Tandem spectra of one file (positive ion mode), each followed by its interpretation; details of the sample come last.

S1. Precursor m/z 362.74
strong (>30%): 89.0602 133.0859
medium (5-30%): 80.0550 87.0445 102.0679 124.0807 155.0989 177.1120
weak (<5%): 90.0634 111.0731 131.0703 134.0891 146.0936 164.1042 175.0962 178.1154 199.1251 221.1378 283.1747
Fragments with one fitting formula: 89.0602 C4H9O2+, 87.0445 C4H7O2+. Often a marker: 89.0602 (polyethylene glycol unit); isomers are possible. Eluted at 213 s.

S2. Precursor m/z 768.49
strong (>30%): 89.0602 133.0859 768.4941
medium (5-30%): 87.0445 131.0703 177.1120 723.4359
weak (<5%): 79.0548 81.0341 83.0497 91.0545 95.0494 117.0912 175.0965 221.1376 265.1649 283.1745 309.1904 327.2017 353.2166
Fragments with one fitting formula: 131.0703 C6H11O3+, 89.0602 C4H9O2+, 87.0445 C4H7O2+. Often a marker: 89.0602 (polyethylene glycol unit); isomers are possible. Eluted at 215 s.

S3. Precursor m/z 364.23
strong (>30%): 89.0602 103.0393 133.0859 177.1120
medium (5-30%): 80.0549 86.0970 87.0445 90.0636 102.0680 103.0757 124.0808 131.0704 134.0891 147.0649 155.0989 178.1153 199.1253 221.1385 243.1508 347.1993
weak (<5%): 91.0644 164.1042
Fragments with one fitting formula: 131.0704 C6H11O3+, 103.0757 C5H11O2+, 103.0393 C4H7O3+, 89.0602 C4H9O2+, 87.0445 C4H7O2+, 86.0970 C5H12N+. Often a marker: 89.0602 (polyethylene glycol unit); isomers are possible. Eluted at 216 s.

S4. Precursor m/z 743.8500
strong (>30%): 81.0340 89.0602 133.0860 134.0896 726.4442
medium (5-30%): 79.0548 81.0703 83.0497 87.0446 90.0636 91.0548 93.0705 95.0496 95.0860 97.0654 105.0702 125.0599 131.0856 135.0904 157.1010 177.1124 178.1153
Fragments with one fitting formula: 157.1010 C12H13+, 131.0856 C10H11+, 125.0599 C7H9O2+, 105.0702 C8H9+, 97.0654 C6H9O+, 95.0860 C7H11+, 95.0496 C6H7O+, 93.0705 C7H9+, 91.0548 C7H7+, 89.0602 C4H9O2+, 87.0446 C4H7O2+, 83.0497 C5H7O+, 81.0703 C6H9+, 81.0340 C5H5O+, 79.0548 C6H7+. Often a marker: 89.0602 (polyethylene glycol unit); isomers are possible. Eluted at 216 s.

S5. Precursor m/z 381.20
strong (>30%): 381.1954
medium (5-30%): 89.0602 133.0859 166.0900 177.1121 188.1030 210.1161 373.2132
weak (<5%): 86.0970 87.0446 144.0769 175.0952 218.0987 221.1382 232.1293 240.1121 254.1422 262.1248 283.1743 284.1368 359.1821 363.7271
Fragments with one fitting formula: 144.0769 C5H10N3O2+, 89.0602 C4H9O2+, 87.0446 C4H7O2+. Often a marker: 89.0602 (polyethylene glycol unit); isomers are possible. Eluted at 217 s.

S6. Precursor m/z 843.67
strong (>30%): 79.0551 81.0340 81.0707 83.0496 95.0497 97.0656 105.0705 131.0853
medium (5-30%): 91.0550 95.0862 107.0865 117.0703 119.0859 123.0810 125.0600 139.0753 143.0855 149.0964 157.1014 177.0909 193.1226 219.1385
Fragments with one fitting formula: 157.1014 C12H13+, 149.0964 C10H13O+, 143.0855 C11H11+, 131.0853 C10H11+, 125.0600 C7H9O2+, 123.0810 C8H11O+, 119.0859 C9H11+, 117.0703 C9H9+, 105.0705 C8H9+, 95.0862 C7H11+, 95.0497 C6H7O+, 83.0496 C5H7O+, 81.0340 C5H5O+. Eluted at 217 s.

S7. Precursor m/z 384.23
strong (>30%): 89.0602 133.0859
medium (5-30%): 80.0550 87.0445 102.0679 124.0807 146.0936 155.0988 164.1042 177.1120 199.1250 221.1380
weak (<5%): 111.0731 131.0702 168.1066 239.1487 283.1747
Fragments with one fitting formula: 89.0602 C4H9O2+, 87.0445 C4H7O2+. Often a marker: 89.0602 (polyethylene glycol unit); isomers are possible. Eluted at 218 s.

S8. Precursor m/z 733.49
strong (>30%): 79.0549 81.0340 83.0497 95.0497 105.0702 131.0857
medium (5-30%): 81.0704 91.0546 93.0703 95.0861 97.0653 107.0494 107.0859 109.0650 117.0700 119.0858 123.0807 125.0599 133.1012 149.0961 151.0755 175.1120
Fragments with one fitting formula: 149.0961 C10H13O+, 131.0857 C10H11+, 125.0599 C7H9O2+, 123.0807 C8H11O+, 119.0858 C9H11+, 117.0700 C9H9+, 109.0650 C7H9O+, 107.0859 C8H11+, 107.0494 C7H7O+, 105.0702 C8H9+, 97.0653 C6H9O+, 95.0861 C7H11+, 95.0497 C6H7O+, 93.0703 C7H9+, 91.0546 C7H7+, 83.0497 C5H7O+, 81.0704 C6H9+, 81.0340 C5H5O+, 79.0549 C6H7+. Often a marker: 91.0546 (benzyl or tropylium); isomers are possible. Eluted at 220 s.

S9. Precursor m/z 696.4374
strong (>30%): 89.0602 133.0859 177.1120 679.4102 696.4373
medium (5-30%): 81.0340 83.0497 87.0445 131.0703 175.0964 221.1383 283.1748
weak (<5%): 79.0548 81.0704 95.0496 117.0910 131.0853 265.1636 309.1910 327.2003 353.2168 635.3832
Fragments with one fitting formula: 131.0703 C6H11O3+, 89.0602 C4H9O2+, 87.0445 C4H7O2+, 83.0497 C5H7O+, 81.0340 C5H5O+. Often a marker: 89.0602 (polyethylene glycol unit); isomers are possible. Eluted at 221 s.

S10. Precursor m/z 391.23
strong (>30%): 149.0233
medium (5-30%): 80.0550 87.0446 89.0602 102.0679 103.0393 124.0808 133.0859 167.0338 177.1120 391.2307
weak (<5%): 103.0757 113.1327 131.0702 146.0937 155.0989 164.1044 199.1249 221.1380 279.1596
Fragments with one fitting formula: 103.0393 C4H7O3+, 89.0602 C4H9O2+, 87.0446 C4H7O2+. Often a marker: 89.0602 (polyethylene glycol unit); isomers are possible. Eluted at 223 s.

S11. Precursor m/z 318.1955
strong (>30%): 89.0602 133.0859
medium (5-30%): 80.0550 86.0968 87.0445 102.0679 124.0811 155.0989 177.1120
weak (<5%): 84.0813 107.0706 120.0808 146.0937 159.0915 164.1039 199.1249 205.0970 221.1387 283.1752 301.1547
Fragments with one fitting formula: 89.0602 C4H9O2+, 87.0445 C4H7O2+, 86.0968 C5H12N+. Often a marker: 89.0602 (polyethylene glycol unit); isomers are possible. Eluted at 224 s.

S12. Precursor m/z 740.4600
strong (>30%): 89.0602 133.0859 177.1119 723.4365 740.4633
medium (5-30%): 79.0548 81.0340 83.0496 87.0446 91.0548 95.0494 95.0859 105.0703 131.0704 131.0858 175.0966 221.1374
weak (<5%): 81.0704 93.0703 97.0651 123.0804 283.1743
Fragments with one fitting formula: 131.0858 C10H11+, 131.0704 C6H11O3+, 105.0703 C8H9+, 95.0859 C7H11+, 95.0494 C6H7O+, 91.0548 C7H7+, 89.0602 C4H9O2+, 87.0446 C4H7O2+, 83.0496 C5H7O+, 81.0340 C5H5O+, 79.0548 C6H7+. Often a marker: 89.0602 (polyethylene glycol unit); isomers are possible. Eluted at 225 s.

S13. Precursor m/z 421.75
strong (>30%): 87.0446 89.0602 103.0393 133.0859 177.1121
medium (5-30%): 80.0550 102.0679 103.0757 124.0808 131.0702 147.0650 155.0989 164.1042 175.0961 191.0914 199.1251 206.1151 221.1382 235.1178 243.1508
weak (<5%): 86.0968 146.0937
Fragments with one fitting formula: 131.0702 C6H11O3+, 103.0757 C5H11O2+, 103.0393 C4H7O3+, 89.0602 C4H9O2+, 87.0446 C4H7O2+. Often a marker: 89.0602 (polyethylene glycol unit); isomers are possible. Eluted at 225 s.

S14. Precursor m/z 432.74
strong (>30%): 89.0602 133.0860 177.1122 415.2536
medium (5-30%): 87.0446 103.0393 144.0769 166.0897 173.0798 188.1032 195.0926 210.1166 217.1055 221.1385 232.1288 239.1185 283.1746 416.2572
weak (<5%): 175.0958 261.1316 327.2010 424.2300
Fragments with one fitting formula: 144.0769 C5H10N3O2+, 103.0393 C4H7O3+, 89.0602 C4H9O2+, 87.0446 C4H7O2+. Often a marker: 89.0602 (polyethylene glycol unit); isomers are possible. Eluted at 226 s.

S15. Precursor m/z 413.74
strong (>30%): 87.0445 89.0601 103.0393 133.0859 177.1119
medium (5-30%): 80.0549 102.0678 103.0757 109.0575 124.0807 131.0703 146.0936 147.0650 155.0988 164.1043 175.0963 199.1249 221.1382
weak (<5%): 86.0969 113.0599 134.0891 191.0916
Fragments with one fitting formula: 131.0703 C6H11O3+, 103.0757 C5H11O2+, 103.0393 C4H7O3+, 89.0601 C4H9O2+, 87.0445 C4H7O2+. Often a marker: 89.0601 (polyethylene glycol unit); isomers are possible. Eluted at 226 s.

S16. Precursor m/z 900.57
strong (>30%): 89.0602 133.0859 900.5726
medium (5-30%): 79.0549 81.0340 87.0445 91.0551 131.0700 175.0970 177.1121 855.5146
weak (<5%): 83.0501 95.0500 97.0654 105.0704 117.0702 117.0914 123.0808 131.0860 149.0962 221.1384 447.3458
Fragments with one fitting formula: 123.0808 C8H11O+, 105.0704 C8H9+, 89.0602 C4H9O2+, 87.0445 C4H7O2+, 81.0340 C5H5O+, 79.0549 C6H7+. Often a marker: 89.0602 (polyethylene glycol unit); isomers are possible. Eluted at 227 s.

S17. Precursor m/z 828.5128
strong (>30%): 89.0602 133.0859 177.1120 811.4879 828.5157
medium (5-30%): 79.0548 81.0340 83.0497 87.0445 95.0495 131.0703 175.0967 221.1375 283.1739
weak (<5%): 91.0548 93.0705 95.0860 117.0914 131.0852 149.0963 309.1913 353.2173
Fragments with one fitting formula: 131.0703 C6H11O3+, 95.0495 C6H7O+, 89.0602 C4H9O2+, 87.0445 C4H7O2+, 83.0497 C5H7O+, 81.0340 C5H5O+, 79.0548 C6H7+. Often a marker: 89.0602 (polyethylene glycol unit); isomers are possible. Eluted at 227 s.

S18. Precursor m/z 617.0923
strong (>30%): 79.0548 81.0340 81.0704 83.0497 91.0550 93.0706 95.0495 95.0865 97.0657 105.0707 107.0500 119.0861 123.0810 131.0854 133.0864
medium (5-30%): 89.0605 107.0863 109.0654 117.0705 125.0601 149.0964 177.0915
Fragments with one fitting formula: 149.0964 C10H13O+, 131.0854 C10H11+, 125.0601 C7H9O2+, 123.0810 C8H11O+, 119.0861 C9H11+, 117.0705 C9H9+, 109.0654 C7H9O+, 107.0863 C8H11+, 95.0495 C6H7O+, 93.0706 C7H9+, 83.0497 C5H7O+, 81.0704 C6H9+, 81.0340 C5H5O+, 79.0548 C6H7+. Eluted at 228 s.

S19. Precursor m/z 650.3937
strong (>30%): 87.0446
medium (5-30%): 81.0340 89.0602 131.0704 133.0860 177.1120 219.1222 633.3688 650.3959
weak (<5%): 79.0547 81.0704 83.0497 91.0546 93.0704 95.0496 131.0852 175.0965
Fragments with one fitting formula: 131.0704 C6H11O3+, 89.0602 C4H9O2+, 87.0446 C4H7O2+, 81.0340 C5H5O+. Often a marker: 89.0602 (polyethylene glycol unit); isomers are possible. Eluted at 229 s.

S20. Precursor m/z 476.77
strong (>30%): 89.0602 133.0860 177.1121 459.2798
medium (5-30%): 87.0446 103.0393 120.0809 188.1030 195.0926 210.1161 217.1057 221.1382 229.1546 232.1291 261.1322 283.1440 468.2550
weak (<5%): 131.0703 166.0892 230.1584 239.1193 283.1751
Fragments with one fitting formula: 120.0809 C8H10N+, 103.0393 C4H7O3+, 89.0602 C4H9O2+, 87.0446 C4H7O2+. Often a marker: 89.0602 (polyethylene glycol unit); isomers are possible. Eluted at 232 s.

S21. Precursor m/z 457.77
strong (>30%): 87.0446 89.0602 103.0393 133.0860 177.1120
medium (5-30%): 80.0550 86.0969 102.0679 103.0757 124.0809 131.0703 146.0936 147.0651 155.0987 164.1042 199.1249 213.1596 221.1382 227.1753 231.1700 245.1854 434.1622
Fragments with one fitting formula: 131.0703 C6H11O3+, 103.0757 C5H11O2+, 103.0393 C4H7O3+, 89.0602 C4H9O2+, 87.0446 C4H7O2+, 86.0969 C5H12N+. Often a marker: 89.0602 (polyethylene glycol unit); isomers are possible. Eluted at 232 s.

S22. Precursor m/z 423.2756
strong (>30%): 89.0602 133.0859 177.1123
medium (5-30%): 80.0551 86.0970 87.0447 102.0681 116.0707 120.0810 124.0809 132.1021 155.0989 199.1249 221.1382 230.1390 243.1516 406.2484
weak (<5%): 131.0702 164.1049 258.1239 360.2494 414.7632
Fragments with one fitting formula: 132.1021 C6H14NO2+, 120.0810 C8H10N+, 116.0707 C5H10NO2+, 89.0602 C4H9O2+, 87.0447 C4H7O2+, 86.0970 C5H12N+. Often a marker: 89.0602 (polyethylene glycol unit), 86.0970 (leucine or isoleucine immonium); isomers are possible. Eluted at 232 s.

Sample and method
Organism or sample type: Homo sapiens
Acquired on: Q Exactive
Study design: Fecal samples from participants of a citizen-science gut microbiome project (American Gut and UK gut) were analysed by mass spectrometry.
Material: feces
Method: Q Exactive
Title: AMG SeedGrant
